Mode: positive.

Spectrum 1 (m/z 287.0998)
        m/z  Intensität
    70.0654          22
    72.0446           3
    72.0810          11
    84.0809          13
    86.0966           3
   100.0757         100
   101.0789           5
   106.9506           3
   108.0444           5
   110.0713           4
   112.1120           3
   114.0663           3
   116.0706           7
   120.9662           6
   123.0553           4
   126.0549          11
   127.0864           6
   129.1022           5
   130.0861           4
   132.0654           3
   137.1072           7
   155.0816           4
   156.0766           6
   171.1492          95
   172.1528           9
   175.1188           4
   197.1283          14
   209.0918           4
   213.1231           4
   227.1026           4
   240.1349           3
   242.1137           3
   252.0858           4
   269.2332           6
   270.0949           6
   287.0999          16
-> Low-mass fragments fit 156.0766 C6H10N3O2+, 137.1072 C8H13N2+, 116.0706 C5H10NO2+, 84.0809 C5H10N+, 72.0810 C4H10N+, 70.0654 C4H8N+. Elutes at 0.3 min.

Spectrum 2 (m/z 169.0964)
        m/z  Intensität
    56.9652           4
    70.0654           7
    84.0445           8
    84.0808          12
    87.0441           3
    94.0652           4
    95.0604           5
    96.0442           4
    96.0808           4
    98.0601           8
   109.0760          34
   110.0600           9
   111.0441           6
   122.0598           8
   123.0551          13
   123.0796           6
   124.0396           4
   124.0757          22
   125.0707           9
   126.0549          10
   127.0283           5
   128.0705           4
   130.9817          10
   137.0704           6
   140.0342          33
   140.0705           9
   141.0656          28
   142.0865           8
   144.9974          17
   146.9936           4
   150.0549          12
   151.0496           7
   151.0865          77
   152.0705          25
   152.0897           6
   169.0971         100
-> Best ion formula, uncertain: C8H13N2O2+. Confidence 0.80. Elutes at 0.5 min.
Assigned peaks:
m/z 70.0654 C4H8N+
m/z 84.0445 C4H6NO+
m/z 84.0808 C5H10N+
m/z 87.0441 C4H7O2+
m/z 94.0652 C6H8N+
m/z 95.0604 C5H7N2+
m/z 96.0442 C5H6NO+
m/z 96.0808 C6H10N+
m/z 98.0601 C5H8NO+
m/z 109.0760 C6H9N2+
m/z 110.0600 C6H8NO+
m/z 111.0441 C6H7O2+
m/z 122.0598 C7H8NO+
m/z 123.0551 C6H7N2O+
m/z 124.0396 C6H6NO2+
m/z 124.0757 C7H10NO+
m/z 125.0707 C6H9N2O+
m/z 126.0549 C6H8NO2+
m/z 128.0705 C6H10NO2+
m/z 137.0704 C7H9N2O+
m/z 140.0705 C7H10NO2+
m/z 141.0656 C6H9N2O2+
m/z 142.0865 C7H12NO2+
m/z 151.0865 C8H11N2O+
m/z 152.0705 C8H10NO2+
m/z 169.0971 C8H13N2O2+ precursor

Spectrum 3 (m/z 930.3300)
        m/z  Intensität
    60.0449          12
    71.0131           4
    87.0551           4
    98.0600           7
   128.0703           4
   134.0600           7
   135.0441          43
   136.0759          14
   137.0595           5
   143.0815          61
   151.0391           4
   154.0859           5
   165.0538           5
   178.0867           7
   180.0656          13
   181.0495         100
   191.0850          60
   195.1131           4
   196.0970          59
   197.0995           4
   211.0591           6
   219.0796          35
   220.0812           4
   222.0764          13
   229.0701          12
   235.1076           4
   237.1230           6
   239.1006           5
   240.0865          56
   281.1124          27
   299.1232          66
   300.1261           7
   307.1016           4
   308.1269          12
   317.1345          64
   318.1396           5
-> Low-mass fragments fit 143.0815 C6H11N2O2+, 136.0759 C8H10NO+, 60.0449 C2H6NO+. Elutes at 0.6 min.

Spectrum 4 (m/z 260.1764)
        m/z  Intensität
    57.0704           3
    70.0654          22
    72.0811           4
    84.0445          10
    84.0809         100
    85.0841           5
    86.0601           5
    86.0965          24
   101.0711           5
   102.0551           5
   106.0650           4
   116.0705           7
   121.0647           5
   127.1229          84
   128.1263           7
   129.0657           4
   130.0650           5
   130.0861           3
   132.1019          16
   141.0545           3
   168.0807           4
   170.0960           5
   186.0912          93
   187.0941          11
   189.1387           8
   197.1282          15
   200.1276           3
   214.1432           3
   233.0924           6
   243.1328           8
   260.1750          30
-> Low-mass fragments fit 130.0650 C9H8N+, 127.1229 C7H15N2+, 101.0711 C4H9N2O+, 86.0965 C5H12N+, 84.0809 C5H10N+, 84.0445 C4H6NO+, 70.0654 C4H8N+. Elutes at 0.7 min.

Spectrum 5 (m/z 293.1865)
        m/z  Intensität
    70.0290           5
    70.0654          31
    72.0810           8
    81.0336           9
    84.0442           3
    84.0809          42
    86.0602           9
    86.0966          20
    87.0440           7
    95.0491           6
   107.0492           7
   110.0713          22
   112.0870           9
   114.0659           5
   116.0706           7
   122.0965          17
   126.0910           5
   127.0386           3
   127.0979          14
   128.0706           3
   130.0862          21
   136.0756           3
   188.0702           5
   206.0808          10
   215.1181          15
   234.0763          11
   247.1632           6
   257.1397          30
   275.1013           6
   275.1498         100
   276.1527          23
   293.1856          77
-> Best ion formula, uncertain: C16H25N2O3+. A better scan would help confirm this. Confidence 0.69. Elutes at 0.7 min.
Assigned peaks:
m/z 70.0290 C3H4NO+
m/z 70.0654 C4H8N+
m/z 72.0810 C4H10N+
m/z 81.0336 C5H5O+
m/z 84.0809 C5H10N+
m/z 86.0602 C4H8NO+
m/z 86.0966 C5H12N+
m/z 87.0440 C4H7O2+
m/z 95.0491 C6H7O+
m/z 107.0492 C7H7O+
m/z 116.0706 C5H10NO2+
m/z 122.0965 C8H12N+
m/z 126.0910 C7H12NO+
m/z 130.0862 C6H12NO2+
m/z 206.0808 C11H12NO3+
m/z 215.1181 C13H15N2O+
m/z 257.1397 C16H19NO2+•
m/z 293.1856 C16H25N2O3+ precursor

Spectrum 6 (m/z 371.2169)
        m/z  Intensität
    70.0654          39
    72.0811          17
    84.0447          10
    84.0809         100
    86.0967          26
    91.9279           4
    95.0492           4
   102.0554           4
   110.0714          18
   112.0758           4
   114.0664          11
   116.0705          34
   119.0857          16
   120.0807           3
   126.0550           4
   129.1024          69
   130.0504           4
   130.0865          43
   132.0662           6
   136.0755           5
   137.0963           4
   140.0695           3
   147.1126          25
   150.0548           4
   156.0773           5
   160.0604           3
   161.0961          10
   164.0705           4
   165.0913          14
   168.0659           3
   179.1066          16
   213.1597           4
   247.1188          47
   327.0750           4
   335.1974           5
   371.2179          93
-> Tentative formulas, best first: C18H31N2O6+ (92% of fragment height). Top candidate: [M+H]+ of C18H30N2O6. Under C18H31N2O6+: fragment formulas: 335.1974 C18H27N2O4+, 247.1188 C11H19O6+, 179.1066 C11H15O2+, 165.0913 C10H13O2+, 161.0961 C11H13O+, 150.0548 C8H8NO2+, 147.1126 C6H15N2O2+, 136.0755 C8H10NO+, 132.0662 C5H10NO3+, 130.0865 C6H12NO2+, 129.1024 C6H13N2O+, 119.0857 C9H11+, 116.0705 C5H10NO2+, 102.0554 C4H8NO2+, 86.0967 C5H12N+, 84.0809 C5H10N+, 84.0447 C4H6NO+, 72.0811 C4H10N+, 70.0654 C4H8N+. Elutes at 1.4 min.

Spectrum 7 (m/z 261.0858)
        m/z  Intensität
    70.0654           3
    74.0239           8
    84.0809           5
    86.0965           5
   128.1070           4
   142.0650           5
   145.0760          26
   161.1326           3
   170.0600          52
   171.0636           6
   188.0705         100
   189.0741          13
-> Likely O=C(O)C1Cc2c([nH]c3ccccc23)C(C(=O)O)N1 (C13H12N2O4, [M+H]+). Confidence 0.71. Elutes at 1.5 min.
Assigned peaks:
m/z 74.0239 C2H4NO2+
m/z 142.0650 C10H8N+
m/z 145.0760 C9H9N2+
m/z 170.0600 C11H8NO+
m/z 188.0705 C11H10NO2+
Possible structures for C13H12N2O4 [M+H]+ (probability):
O=C(O)C1Cc2c([nH]c3ccccc23)C(C(=O)O)N1 71%
other 29%

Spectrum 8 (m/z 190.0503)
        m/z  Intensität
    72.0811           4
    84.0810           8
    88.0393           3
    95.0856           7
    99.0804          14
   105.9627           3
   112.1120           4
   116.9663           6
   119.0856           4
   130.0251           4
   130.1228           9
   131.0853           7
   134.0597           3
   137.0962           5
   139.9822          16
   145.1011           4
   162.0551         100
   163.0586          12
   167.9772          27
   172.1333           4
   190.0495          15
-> Tentatively Kynurenic acid, O=C(O)c1cc(=O)c2ccccc2[nH]1 (C10H7NO3, [M+H]+). Likely class: Quinolines and derivatives. Confidence 0.57. Elutes at 1.6 min.
Assigned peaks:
m/z 162.0551 C9H8NO2+
m/z 190.0495 C10H8NO3+ precursor
Possible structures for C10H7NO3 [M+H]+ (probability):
Kynurenic acid, O=C(O)c1cc(=O)c2ccccc2[nH]1 57%
other 43%

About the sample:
Source: Mus musculus
Mass spectrometer: Q Exactive
Study design: Untargeted metabolomics of mice exposed to sleep disruption.
Preparation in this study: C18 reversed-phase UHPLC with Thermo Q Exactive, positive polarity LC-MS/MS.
Strain: C57BL/6N
Treatment: sleep disruption (group not specified)
Method: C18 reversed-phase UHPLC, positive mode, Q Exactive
Title: ONR MouseStudy
Tags: Sleep disruption
Repository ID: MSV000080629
